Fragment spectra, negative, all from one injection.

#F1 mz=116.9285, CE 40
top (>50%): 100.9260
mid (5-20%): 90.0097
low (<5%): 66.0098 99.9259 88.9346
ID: Likely inorganic or metal-containing ion. This scan alone may not settle the call. Retention 8.8 min.

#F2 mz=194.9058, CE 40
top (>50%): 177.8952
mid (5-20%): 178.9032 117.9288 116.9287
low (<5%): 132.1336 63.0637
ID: Likely inorganic or metal-containing ion. Retention 8.8 min.

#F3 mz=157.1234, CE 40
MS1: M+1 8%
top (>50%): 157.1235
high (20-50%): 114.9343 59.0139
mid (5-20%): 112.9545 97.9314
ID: Ion C9H17O2-, likely [M-H]- of C9H18O2; structure open. Retention 8.8 min.

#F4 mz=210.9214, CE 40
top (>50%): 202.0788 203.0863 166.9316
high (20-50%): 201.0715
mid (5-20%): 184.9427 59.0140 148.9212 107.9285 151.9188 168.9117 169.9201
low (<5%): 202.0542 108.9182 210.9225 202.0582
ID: Mass differences fit CO2 to 166.9316. Retention 8.8 min.

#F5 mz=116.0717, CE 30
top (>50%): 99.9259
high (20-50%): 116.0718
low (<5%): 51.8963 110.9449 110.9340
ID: Ion formula probably C5H10NO2-. Much of the strong signal is not assigned to this ion. The spectrum may be mixed. Retention 8.8 min.

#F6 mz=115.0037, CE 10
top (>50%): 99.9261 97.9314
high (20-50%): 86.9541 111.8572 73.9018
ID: Composition C4H3O4-; not identified further. Retention 8.8 min.

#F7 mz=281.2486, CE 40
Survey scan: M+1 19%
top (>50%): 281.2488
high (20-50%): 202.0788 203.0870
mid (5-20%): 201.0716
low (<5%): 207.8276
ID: Composition C18H33O2-; not identified further. Retention 8.9 min.

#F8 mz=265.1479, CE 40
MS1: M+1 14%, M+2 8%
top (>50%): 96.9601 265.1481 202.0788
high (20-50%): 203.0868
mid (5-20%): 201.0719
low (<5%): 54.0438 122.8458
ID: [M-H]- of C12H26O4S; probably Dodecyl sulfate, CCCCCCCCCCCCOS(=O)(=O)O or a near isomer. Retention 8.9 min.

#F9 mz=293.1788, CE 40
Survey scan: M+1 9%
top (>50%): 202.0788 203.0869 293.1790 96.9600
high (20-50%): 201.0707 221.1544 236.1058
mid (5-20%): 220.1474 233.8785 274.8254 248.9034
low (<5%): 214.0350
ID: Likely copper adduct ion: CuC14H32NO-. Retention 8.9 min.

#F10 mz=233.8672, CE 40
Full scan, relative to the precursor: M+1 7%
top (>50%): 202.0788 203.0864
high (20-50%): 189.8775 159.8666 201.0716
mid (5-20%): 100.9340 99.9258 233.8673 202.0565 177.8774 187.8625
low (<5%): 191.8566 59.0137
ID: Mass differences fit CO2 to 189.8775, C2H2O3 to 159.8666. Retention 8.9 min.

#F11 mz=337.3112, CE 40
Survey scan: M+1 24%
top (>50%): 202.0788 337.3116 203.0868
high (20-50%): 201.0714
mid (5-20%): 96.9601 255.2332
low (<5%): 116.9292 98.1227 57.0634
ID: Composition C22H41O2-; not identified further. Much of the strong signal is not assigned to this ion. Retention 8.9 min.

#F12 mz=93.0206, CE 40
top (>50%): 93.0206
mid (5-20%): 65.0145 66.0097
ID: Ion C3HN4-, likely [M-H]- of C3H2N4; structure open. Retention 8.9 min.

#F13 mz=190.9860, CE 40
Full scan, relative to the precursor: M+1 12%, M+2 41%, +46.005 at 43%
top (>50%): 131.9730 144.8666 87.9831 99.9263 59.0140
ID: Likely inorganic or metal-containing ion. Retention 8.9 min.

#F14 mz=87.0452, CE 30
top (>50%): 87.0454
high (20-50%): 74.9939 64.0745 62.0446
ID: Ion formula probably C4H7O2-. The spectrum may be mixed. Retention 8.9 min.

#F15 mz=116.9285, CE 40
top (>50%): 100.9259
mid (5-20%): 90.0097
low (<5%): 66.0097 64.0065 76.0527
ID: Likely inorganic or metal-containing ion. This scan alone may not settle the call. Retention 8.9 min.

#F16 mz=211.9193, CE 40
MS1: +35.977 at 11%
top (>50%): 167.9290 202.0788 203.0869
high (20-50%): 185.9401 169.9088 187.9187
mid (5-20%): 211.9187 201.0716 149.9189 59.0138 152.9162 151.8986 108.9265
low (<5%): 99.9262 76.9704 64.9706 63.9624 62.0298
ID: Likely inorganic or metal-containing ion. Retention 8.9 min.

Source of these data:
MS platform: Thermo Orbitrap Exploris 120
Run type: pooled QC
This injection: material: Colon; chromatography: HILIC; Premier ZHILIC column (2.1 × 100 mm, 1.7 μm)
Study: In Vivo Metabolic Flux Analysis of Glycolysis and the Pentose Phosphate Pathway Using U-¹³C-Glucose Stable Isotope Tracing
